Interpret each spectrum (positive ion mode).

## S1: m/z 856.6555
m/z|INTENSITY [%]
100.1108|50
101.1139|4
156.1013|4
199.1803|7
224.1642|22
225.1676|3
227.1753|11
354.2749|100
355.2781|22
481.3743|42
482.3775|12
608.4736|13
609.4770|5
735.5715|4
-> Fragment formulas: 227.1753 C12H23N2O2+, 224.1642 C13H22NO2+, 199.1803 C11H23N2O+, 100.1108 C6H14N+. Ion formula probably C48H86N7O6+. Retention time: 586 s.

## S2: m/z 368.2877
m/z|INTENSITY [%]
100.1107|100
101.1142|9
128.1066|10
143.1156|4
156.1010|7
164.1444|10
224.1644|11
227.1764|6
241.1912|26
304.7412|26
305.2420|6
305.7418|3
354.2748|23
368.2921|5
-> Assigned ions: 354.2748 C19H36N3O3+, 224.1644 C13H22NO2+, 164.1444 C11H18N+, 143.1156 C7H15N2O+, 128.1066 C7H14NO+, 100.1107 C6H14N+. Ion formula probably C20H38N3O3+. Retention time: 586 s.

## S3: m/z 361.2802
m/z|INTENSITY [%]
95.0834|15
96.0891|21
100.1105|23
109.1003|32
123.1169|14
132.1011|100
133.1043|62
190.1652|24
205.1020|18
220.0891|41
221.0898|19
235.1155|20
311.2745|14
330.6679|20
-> Fragments with one fitting formula: 123.1169 C9H15+, 100.1105 C6H14N+. Retention time: 617 s.

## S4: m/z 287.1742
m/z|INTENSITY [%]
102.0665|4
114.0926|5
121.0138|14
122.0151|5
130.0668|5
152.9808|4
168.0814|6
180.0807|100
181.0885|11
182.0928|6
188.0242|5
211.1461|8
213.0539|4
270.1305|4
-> Candidate ion formulas, none certain: C17H23N2O2+ (score 0.14, explains 42%). Retention time: 656 s.

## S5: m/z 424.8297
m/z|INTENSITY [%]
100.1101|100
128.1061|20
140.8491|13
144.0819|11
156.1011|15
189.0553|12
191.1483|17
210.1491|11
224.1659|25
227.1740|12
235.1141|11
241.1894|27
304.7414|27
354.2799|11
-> Fragments with one fitting formula: 100.1101 C6H14N+. Retention time: 608 s.

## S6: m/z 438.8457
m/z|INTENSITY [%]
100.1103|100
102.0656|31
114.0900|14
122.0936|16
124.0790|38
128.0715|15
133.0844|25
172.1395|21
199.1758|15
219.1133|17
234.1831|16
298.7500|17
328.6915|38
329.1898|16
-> Fragments with one fitting formula: 128.0715 C6H10NO2+, 100.1103 C6H14N+. Retention time: 640 s.

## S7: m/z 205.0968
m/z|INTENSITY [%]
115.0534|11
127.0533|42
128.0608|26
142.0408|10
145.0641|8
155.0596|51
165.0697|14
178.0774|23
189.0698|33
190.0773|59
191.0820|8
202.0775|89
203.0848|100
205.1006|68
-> Fragments: 189.0698 C15H9+, 165.0697 C13H9+, 127.0533 C10H7+, 115.0534 C9H7+. Ion formula probably C16H13+. Retention time: 578 s.

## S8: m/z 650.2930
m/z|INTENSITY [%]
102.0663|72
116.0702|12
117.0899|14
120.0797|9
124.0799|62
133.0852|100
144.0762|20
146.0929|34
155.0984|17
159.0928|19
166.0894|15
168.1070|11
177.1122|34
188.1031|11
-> Fragments with one fitting formula: 116.0702 C5H10NO2+. Retention time: 529 s.

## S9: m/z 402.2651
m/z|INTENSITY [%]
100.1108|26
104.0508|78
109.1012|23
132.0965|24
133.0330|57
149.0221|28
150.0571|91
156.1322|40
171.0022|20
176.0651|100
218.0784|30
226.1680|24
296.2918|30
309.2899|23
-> Fragments with one fitting formula: 109.1012 C8H13+, 100.1108 C6H14N+. Retention time: 656 s.

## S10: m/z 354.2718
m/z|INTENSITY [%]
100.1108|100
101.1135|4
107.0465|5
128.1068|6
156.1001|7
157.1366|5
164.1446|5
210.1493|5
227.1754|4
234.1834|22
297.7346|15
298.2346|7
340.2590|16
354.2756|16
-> Fragments with one fitting formula: 100.1108 C6H14N+. Candidate ion formulas, none certain: C19H36N3O3+ (score 0.27, explains 72%). Retention time: 551 s.

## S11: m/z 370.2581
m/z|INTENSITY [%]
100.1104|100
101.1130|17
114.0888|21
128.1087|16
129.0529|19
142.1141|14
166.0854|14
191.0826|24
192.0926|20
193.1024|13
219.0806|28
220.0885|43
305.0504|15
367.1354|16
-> Fragments with one fitting formula: 100.1104 C6H14N+. Retention time: 569 s.

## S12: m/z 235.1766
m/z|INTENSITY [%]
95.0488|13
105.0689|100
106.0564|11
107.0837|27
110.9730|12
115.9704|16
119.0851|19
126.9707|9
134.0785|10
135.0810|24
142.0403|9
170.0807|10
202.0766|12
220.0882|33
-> Unassigned. Retention time: 543 s.

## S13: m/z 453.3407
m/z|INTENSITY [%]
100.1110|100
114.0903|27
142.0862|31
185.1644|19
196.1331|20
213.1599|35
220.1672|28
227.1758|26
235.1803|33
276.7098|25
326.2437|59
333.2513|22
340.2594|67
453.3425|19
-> Fragments with one fitting formula: 100.1110 C6H14N+. Candidate ion formulas, none certain: C24H45N4O4+ (score 0.10, explains 88%). Retention time: 526 s.

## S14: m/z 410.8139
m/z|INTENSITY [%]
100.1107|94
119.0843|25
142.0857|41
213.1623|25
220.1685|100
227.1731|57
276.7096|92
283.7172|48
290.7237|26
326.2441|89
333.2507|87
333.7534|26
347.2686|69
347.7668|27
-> Fragments with one fitting formula: 100.1107 C6H14N+. Retention time: 591 s.

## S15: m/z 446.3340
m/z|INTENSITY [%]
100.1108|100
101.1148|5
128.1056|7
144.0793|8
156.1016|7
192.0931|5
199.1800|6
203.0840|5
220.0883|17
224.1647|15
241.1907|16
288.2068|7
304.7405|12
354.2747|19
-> Fragments with one fitting formula: 100.1108 C6H14N+. Candidate ion formulas, none certain: C26H44N3O3+ (score 0.22, explains 84%). Retention time: 570 s.

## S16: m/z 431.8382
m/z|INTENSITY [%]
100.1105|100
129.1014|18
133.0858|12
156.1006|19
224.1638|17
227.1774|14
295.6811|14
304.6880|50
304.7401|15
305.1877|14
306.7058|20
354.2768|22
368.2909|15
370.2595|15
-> Fragments with one fitting formula: 100.1105 C6H14N+. Retention time: 606 s.

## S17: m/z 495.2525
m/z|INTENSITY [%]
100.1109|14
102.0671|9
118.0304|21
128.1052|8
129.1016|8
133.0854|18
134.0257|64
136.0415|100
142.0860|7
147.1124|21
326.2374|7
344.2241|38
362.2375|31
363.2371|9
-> Fragments with one fitting formula: 100.1109 C6H14N+. Retention time: 521 s.

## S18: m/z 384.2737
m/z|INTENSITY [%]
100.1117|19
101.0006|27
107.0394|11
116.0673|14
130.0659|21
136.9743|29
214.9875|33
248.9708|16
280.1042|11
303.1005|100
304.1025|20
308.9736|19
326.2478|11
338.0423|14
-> Fragments with one fitting formula: 100.1117 C6H14N+. Retention time: 594 s.

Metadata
Source: Photorhabdus or Xenorhabdus
Mass spectrometer: impact
Preparation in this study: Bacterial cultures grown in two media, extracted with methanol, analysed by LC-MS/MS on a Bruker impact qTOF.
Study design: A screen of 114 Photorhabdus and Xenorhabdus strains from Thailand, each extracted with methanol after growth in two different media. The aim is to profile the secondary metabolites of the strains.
Run details: method: Bruker impact qTOF LC-MS/MS; extract: methanol; material: bacterial culture extract
Dataset: PhotoXeno Thai screen
